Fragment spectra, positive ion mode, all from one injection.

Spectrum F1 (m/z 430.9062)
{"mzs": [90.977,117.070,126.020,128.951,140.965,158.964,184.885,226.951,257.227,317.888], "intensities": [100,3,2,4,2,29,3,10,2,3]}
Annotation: Likely inorganic or metal-containing ion. Retention 6.2 min.

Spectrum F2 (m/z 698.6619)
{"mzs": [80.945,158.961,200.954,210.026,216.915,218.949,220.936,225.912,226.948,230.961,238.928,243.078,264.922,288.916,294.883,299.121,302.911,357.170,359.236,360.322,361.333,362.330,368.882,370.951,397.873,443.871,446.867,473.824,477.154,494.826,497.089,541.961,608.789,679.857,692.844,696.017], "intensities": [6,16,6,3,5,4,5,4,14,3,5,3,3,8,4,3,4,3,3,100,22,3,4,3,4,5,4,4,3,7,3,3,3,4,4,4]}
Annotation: Likely inorganic or metal-containing ion. Retention 6.2 min.

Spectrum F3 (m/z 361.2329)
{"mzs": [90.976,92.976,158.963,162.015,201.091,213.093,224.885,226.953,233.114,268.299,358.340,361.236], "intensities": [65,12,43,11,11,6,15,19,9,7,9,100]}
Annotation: Best ion formula, uncertain: C20H34NaO4+. A better scan would help confirm this. Some main peaks are unassigned, so the spectrum may be mixed. Retention 6.4 min.

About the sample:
Instrument: maXis
Preparation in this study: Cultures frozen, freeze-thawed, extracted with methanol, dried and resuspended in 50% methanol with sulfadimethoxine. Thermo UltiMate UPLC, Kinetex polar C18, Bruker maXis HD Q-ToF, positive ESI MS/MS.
Run type: pooled QC
Method: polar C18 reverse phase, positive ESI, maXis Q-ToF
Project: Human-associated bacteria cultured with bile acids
